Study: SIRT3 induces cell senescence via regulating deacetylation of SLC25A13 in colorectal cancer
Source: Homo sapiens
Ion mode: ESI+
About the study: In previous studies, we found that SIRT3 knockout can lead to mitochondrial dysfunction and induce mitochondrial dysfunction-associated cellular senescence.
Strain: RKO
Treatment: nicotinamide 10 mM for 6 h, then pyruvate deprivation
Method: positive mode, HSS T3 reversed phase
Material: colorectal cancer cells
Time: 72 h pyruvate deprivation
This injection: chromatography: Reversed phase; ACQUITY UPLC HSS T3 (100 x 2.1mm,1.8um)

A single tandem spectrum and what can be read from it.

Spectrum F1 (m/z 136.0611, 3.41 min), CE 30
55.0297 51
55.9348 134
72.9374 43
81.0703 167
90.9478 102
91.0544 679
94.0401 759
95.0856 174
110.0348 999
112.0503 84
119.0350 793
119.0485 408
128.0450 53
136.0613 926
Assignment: Composition C5H6N5+; not identified further. The spectrum may be mixed.
